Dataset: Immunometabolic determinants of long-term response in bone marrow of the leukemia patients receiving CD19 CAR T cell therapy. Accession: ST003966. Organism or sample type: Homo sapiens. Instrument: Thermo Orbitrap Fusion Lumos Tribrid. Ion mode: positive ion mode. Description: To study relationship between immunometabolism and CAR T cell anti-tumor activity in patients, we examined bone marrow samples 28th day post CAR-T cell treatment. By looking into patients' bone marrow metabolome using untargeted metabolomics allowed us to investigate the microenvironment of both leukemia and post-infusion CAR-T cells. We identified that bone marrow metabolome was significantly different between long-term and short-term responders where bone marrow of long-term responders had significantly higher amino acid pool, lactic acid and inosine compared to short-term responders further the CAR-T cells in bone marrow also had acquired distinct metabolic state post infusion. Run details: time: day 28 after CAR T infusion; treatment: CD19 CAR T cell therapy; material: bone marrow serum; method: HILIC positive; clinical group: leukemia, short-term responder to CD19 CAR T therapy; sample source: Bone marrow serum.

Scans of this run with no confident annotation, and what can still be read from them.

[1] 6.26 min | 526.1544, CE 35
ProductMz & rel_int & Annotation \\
281.089 & 1.000 &  \\
127.066 & 0.646 & C6H8FN2+ \\
224.063 & 0.620 &  \\
350.122 & 0.359 & C16H15F3N5O+ loss of C6H8O6 \\
127.035 & 0.115 &  \\
85.028 & 0.057 & C4H5O2+ \\
526.153 & 0.045 & C22H23F3N5O7+ precursor \\
263.079 & 0.032 &  \\
113.023 & 0.030 &  \\
89.059 & 0.024 &  \\
70.040 & 0.021 &  \\
73.028 & 0.017 &  \\
155.030 & 0.016 &  \\
133.085 & 0.016 &  \\
Result: Likely formula C22H22F3N5O7 ([M+H]+, ion C22H23F3N5O7+). (p = 0.87).
Ranked candidates for C22H22F3N5O7 [M+H]+: 0.18 CC(c1ncncc1F)C(Cn1cncn1)(OC1OC(C(=O)O)C(O)C(O)C1O)c1ccc(F)cc1F (in silico) | 0.82 something else

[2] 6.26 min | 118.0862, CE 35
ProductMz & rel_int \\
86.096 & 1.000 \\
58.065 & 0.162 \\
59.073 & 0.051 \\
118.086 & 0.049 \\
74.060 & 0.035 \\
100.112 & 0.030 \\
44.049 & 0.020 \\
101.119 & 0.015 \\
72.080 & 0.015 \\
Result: The ion is C5H12NO2+. The spectrum may be mixed.

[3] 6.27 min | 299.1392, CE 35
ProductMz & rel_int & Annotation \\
299.138 & 1.000 & C17H19N2O3+ precursor \\
212.130 & 0.270 & C14H16N2+• \\
271.143 & 0.231 & C16H19N2O2+ loss of CO \\
225.102 & 0.218 & C14H13N2O+ loss of C3H6O2 \\
211.122 & 0.201 & C14H15N2+ loss of C3H4O3 \\
198.115 & 0.154 & C13H14N2+• \\
193.868 & 0.145 &  \\
197.107 & 0.144 & C13H13N2+ loss of C4H6O3 \\
155.829 & 0.132 &  \\
118.931 & 0.130 &  \\
243.122 & 0.123 &  \\
208.794 & 0.121 &  \\
212.106 & 0.121 & C14H14NO+ loss of C3H5NO2 \\
61.928 & 0.103 &  \\
Result: Tentative composition C17H19N2O3+. (p = 0.76)

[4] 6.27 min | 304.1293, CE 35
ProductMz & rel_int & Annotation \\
130.065 & 1.000 & C9H8N+ indolylmethyl (quinolinium) \\
130.049 & 0.138 & C5H8NO3+ (piece *C(CCC(N)=O)C(=O)O) \\
85.028 & 0.100 & C4H5O2+ \\
84.044 & 0.077 & C4H6NO+ \\
158.059 & 0.070 & C10H8NO+ (piece *C(=O)Cc1c[nH]c2ccccc12) \\
147.076 & 0.063 & C5H11N2O3+ (piece *NC(CCC(N)=O)C(=O)O) \\
129.066 & 0.053 & C5H9N2O2+ loss of C10H9NO2 \\
296.236 & 0.025 &  \\
101.964 & 0.023 &  \\
64.966 & 0.022 &  \\
104.087 & 0.022 &  \\
Result: [M+H]+ of C15H17N3O4, probably indol-3-ylacetylglutamine, NC(=O)CCC(NC(=O)Cc1c[nH]c2ccccc12)C(=O)O. Class: Carboxylic acids and derivatives. (p = 0.71).
Ranked candidates for C15H17N3O4 [M+H]+: 0.71 indol-3-ylacetylglutamine, NC(=O)CCC(NC(=O)Cc1c[nH]c2ccccc12)C(=O)O | 0.29 something else

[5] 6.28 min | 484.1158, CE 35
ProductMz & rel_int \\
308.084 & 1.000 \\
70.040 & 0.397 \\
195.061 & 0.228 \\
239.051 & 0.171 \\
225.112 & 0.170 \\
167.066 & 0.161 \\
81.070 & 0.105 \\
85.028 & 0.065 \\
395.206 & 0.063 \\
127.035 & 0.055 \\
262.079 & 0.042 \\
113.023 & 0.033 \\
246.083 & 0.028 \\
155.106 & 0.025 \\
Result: By mass alone: 85.028 C4H5O2+, 81.070 C6H9+, 70.040 C2H4N3+.

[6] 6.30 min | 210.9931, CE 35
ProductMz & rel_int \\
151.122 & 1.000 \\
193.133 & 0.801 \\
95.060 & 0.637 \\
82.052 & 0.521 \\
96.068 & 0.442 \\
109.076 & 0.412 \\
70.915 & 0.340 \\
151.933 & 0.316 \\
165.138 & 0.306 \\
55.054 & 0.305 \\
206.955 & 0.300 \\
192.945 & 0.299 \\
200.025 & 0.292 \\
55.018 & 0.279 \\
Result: No annotation. The spectrum may be mixed.

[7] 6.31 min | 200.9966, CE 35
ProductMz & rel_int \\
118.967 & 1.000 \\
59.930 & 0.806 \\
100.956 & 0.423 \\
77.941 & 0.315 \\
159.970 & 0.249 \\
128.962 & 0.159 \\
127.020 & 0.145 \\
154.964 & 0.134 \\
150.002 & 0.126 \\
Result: Reads as inorganic or metal-containing ion. (p = 0.80)

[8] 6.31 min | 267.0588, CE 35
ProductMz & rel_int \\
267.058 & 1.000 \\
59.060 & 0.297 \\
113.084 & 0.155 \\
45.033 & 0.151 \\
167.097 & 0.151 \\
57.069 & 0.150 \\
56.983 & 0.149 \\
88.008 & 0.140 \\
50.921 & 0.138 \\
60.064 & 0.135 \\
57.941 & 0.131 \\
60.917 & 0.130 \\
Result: The ion is C9H12N2NaO6+. Another ion of the same compound would help confirm this.

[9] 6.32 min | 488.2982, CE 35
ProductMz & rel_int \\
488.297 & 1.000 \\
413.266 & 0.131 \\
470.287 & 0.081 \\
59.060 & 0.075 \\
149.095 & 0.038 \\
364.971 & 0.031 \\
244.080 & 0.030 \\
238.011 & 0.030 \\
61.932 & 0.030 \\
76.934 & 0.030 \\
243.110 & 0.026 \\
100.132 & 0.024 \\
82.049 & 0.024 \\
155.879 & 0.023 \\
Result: [M+Na]+ of C26H43NO6; a weak lead is glycocholic acid, CC(CCC(=O)NCC(=O)O)C1CCC2C3C(O)CC4CC(O)CCC4(C)C3CC(O)C12C or something close to it.

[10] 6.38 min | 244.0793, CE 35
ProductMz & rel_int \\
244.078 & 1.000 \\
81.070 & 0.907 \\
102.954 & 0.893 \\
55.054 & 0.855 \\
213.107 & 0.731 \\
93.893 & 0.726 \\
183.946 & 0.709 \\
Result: The ion is C8H15NNaO6+. May be an in-source fragment. Some main peaks are unassigned, so the spectrum may be mixed.

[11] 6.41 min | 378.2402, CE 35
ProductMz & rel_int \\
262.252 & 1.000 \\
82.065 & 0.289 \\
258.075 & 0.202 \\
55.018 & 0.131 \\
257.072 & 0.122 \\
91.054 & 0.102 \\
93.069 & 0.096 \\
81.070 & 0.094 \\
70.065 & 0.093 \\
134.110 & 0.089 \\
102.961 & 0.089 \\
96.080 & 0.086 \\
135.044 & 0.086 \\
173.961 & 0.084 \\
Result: The ion is C18H37NO5P+.

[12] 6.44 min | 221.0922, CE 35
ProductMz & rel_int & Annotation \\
98.975 & 1.000 &  \\
130.065 & 0.857 & C9H8N+ loss of C2H5NO3 \\
175.086 & 0.695 & C10H11N2O+ loss of CH2O2 \\
158.060 & 0.585 & C10H8NO+ loss of CH5NO2 \\
132.044 & 0.523 & C8H6NO+ loss of C3H7NO2 \\
116.986 & 0.336 &  \\
157.076 & 0.195 & C10H9N2+ loss of CH2O2 + H2O \\
140.002 & 0.192 &  \\
94.065 & 0.191 & C6H8N+ loss of C5H5NO3 \\
56.965 & 0.145 &  \\
131.068 & 0.079 &  \\
47.060 & 0.077 &  \\
219.218 & 0.068 &  \\
72.040 & 0.068 &  \\
Result: Likely formula C11H12N2O3 ([M+H]+, ion C11H13N2O3+). (p = 0.97).
Ranked candidates for C11H12N2O3 [M+H]+: 0.48 Oxindolylalanine, NC(CC1C(=O)Nc2ccccc21)C(=O)O | 0.08 O=C(O)C1CC2c3ccccc3NOC2N1 | 0.03 O=C(O)C1CC2(O)c3ccccc3NC2N1 | 0.41 something else

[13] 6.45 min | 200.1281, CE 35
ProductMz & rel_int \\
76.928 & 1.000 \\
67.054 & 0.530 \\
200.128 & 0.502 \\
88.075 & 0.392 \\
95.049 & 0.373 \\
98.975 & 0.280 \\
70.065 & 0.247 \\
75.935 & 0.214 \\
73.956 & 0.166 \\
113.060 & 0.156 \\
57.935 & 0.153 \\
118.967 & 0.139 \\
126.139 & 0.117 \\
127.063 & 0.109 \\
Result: The ion is C10H18NO3+. May be an in-source fragment. The spectrum may be mixed.

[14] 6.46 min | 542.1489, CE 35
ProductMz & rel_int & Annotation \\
125.051 & 1.000 & C6H6FN2+ \\
224.063 & 0.521 &  \\
297.085 & 0.170 &  \\
143.061 & 0.147 &  \\
279.074 & 0.108 &  \\
366.117 & 0.095 &  \\
249.063 & 0.086 &  \\
279.094 & 0.062 &  \\
267.074 & 0.058 &  \\
85.028 & 0.054 & C4H5O2+ \\
319.094 & 0.043 &  \\
127.035 & 0.038 &  \\
141.018 & 0.036 &  \\
113.023 & 0.036 &  \\
Result: [M+H]+ of C22H22F3N5O8; a weak lead is O=C(O)C1OC(OCC(c2ncncc2F)C(O)(Cn2cncn2)c2ccc(F)cc2F)C(O)C(O)C1O or something close to it. Class: Organooxygen compounds. (p = 0.68).
Ranked candidates for C22H22F3N5O8 [M+H]+: 0.68 O=C(O)C1OC(OCC(c2ncncc2F)C(O)(Cn2cncn2)c2ccc(F)cc2F)C(O)C(O)C1O | 0.32 something else

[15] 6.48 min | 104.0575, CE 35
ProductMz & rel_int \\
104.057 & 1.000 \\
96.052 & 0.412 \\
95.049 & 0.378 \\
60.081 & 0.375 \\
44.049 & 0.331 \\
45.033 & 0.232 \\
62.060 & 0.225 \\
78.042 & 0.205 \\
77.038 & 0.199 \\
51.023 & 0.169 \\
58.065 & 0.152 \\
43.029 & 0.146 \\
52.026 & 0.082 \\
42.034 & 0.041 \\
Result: The ion is C8H7+. The selected precursor is its M+1 isotope peak.

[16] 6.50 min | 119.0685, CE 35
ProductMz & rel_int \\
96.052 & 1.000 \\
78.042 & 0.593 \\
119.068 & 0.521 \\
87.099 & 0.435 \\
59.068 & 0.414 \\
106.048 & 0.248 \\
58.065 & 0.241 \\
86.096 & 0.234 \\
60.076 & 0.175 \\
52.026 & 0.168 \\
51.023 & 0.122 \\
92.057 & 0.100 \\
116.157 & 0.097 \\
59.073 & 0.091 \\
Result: The ion is C8H8N+. The selected precursor is its M+1 isotope peak.

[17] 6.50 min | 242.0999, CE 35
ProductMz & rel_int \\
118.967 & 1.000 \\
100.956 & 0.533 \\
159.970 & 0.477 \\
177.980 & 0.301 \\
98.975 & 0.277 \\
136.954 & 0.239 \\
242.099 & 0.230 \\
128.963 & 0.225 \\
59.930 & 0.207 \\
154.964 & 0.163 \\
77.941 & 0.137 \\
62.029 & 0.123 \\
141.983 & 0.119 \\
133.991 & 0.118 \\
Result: The ion is C9H17NNaO5+. Another ion of the same compound would help confirm this. Some main peaks are unassigned, so the spectrum may be mixed.

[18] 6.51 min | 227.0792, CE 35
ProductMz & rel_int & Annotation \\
96.005 & 1.000 & C2H3NNaO2+ loss of C9H9N \\
227.079 & 0.440 & C11H12N2NaO2+ precursor \\
57.070 & 0.353 & C4H9+ loss of C7H3N2NaO2 \\
55.054 & 0.287 & C4H7+ loss of C7H5N2NaO2 \\
67.054 & 0.257 & C5H7+ loss of C6H5N2NaO2 \\
88.029 & 0.253 &  \\
133.101 & 0.225 &  \\
194.067 & 0.222 &  \\
69.897 & 0.220 &  \\
43.018 & 0.211 & C2H3O+ loss of C9H9N2NaO \\
91.054 & 0.207 & C7H7+ loss of C4H5N2NaO2 \\
219.899 & 0.197 &  \\
81.070 & 0.196 & C6H9+ loss of C5H3N2NaO2 \\
62.048 & 0.185 &  \\
Result: Likely formula C11H12N2O2 ([M+Na]+, ion C11H12N2NaO2+). A better scan would help confirm this. (p = 0.76).
Ranked candidates for C11H12N2O2 [M+Na]+: 0.27 Tryptophan, NC(Cc1c[nH]c2ccccc12)C(=O)O | 0.73 something else

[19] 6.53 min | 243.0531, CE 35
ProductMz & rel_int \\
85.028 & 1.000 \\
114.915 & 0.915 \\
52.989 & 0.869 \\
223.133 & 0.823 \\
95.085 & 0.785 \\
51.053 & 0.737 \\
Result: The ion is C11H12KN2O2+. Another ion of the same compound would help confirm this. Some main peaks are unassigned, so the spectrum may be mixed.

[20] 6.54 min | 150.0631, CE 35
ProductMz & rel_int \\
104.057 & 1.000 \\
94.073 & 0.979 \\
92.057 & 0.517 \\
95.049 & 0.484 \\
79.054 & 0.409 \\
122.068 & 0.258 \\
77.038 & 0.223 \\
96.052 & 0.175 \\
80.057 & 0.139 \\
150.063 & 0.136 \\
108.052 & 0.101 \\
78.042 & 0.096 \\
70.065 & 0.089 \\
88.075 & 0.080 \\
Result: Precursor loses CO to 122.068, C2H2O to 108.052, CH2O2 to 104.057. By mass alone: 70.065 C4H8N+.

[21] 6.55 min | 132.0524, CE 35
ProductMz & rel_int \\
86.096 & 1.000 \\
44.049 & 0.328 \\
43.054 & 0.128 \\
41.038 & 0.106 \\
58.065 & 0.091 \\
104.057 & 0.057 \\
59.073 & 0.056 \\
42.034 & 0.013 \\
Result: By mass alone: 58.065 C3H8N+, 41.038 C3H5+. The spectrum may be mixed.

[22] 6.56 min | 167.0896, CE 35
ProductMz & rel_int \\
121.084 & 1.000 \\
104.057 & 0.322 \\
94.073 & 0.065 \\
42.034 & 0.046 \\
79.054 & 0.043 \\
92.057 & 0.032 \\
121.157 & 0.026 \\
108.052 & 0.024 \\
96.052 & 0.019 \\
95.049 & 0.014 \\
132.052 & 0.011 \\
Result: The ion is C9H12NO2+. The selected precursor is its M+1 isotope peak.

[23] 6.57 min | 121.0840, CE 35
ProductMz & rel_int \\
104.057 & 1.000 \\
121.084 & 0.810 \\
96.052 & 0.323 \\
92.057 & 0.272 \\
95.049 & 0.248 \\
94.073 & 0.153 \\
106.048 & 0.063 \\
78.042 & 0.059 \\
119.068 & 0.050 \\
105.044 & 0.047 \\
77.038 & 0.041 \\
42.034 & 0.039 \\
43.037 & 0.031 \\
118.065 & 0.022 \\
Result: The ion is C8H10N+. The selected precursor is its M+1 isotope peak.

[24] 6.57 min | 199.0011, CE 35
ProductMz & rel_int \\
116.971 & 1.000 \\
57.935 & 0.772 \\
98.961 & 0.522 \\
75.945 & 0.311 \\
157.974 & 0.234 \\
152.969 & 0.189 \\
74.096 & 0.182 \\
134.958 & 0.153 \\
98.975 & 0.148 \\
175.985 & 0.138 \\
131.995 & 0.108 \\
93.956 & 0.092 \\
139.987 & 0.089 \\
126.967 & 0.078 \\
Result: Reads as inorganic or metal-containing ion. (p = 0.80)

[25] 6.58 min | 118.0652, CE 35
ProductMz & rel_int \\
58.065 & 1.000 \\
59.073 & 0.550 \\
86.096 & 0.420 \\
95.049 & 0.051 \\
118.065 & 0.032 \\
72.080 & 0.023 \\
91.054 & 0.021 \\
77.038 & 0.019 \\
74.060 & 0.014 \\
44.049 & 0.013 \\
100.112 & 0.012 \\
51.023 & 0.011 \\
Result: No confident match or formula. The spectrum may be mixed.

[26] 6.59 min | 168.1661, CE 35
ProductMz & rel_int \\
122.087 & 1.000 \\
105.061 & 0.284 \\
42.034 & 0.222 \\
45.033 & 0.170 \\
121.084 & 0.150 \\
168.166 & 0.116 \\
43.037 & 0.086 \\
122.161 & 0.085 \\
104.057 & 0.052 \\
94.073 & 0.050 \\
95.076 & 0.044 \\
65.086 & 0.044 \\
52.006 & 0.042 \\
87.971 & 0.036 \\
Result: No confident match or formula. The spectrum may be mixed.

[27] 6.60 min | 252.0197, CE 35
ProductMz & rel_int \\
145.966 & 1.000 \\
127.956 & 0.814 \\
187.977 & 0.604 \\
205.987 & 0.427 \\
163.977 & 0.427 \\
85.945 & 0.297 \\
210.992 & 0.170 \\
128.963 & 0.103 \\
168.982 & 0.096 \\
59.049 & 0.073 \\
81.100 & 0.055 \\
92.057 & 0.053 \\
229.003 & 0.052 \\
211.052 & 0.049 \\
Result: Reads as inorganic or metal-containing ion. (p = 0.80)

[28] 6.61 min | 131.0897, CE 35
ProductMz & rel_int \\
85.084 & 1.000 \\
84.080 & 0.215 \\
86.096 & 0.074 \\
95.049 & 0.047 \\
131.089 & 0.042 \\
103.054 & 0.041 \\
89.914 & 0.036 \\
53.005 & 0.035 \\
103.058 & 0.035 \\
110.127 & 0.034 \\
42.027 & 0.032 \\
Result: The ion is C6H12NO2+. The selected precursor is its M+1 isotope peak.

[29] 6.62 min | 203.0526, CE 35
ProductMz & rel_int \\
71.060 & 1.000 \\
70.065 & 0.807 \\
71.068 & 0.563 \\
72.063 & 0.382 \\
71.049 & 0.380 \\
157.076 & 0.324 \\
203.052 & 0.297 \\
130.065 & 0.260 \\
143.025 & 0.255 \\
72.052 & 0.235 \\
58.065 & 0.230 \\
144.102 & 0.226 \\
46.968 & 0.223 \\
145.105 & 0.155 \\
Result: By mass alone: 157.076 C10H9N2+, 130.065 C9H8N+, 71.060 C3H7N2+, 71.049 C4H7O+.
